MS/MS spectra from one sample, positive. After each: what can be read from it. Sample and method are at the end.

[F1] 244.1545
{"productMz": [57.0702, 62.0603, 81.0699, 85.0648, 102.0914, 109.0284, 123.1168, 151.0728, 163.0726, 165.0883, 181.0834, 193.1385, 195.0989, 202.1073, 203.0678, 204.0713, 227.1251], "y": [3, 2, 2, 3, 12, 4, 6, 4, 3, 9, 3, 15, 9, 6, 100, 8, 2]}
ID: Composition C12H22NO4+; not identified further. A better scan would help confirm this. Some main peaks are unassigned, so the spectrum may be mixed. Retention 0.9 min.

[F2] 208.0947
{"productMz": [79.0542, 84.9597, 93.0699, 101.0597, 107.0103, 108.0444, 109.0284, 120.0808, 121.0647, 124.0733, 135.0441, 143.9967, 147.1168, 149.0233, 149.0598, 151.0390, 162.0547, 162.0904, 163.0753, 166.0862, 167.0701, 167.1067, 180.0652, 180.1013, 185.0125, 190.0495, 191.0699, 208.0949], "y": [14, 21, 23, 14, 57, 21, 18, 45, 20, 100, 30, 14, 15, 37, 20, 37, 33, 16, 17, 16, 29, 15, 22, 14, 14, 21, 50, 99], "annotation": ["C6H7+", "", "C7H9+", "C5H9O2+", "C4H4NaO2+", "C6H6NO+", "C6H5O2+ (loss of C3H10NNaO)", "C8H10N+ (loss of CH5NaO3)", "C8H9O+ (loss of CH6NNaO2)", "C5H11NNaO+ (loss of C4H4O2)", "C8H7O2+ (loss of CH8NNaO)", "", "", "", "C9H9O2+ (loss of H6NNaO)", "", "", "", "", "C9H12NO2+ (loss of H3NaO)", "C9H11O3+ (loss of H4NNa)", "", "", "", "", "", "", "C9H15NNaO3+ (precursor)"]}
ID: Tentative composition C9H15NNaO3+. This ion alone may not settle the call. Retention 0.9 min.

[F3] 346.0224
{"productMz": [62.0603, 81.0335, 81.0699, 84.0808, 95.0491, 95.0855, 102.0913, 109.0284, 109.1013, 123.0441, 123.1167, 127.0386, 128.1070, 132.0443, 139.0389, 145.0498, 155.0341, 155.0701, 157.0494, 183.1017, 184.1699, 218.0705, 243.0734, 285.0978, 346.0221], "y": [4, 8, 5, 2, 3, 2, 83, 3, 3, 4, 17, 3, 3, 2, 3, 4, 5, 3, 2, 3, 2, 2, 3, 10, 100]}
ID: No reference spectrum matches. No formula scored well. Fragments with one fitting formula: 155.0341 C7H7O4+, 123.1167 C9H15+, 102.0913 C5H12NO+, 81.0699 C6H9+, 81.0335 C5H5O+, 62.0603 C2H8NO+. Retention 0.9 min.

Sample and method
Organism or sample type: Alternaria
Instrument: Q Exactive
Study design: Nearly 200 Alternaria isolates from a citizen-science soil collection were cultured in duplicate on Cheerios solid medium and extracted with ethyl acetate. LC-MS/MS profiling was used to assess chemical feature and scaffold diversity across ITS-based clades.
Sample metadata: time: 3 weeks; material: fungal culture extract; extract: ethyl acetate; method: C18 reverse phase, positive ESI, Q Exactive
Data set: Chemical and Genetic Fungal Diversity
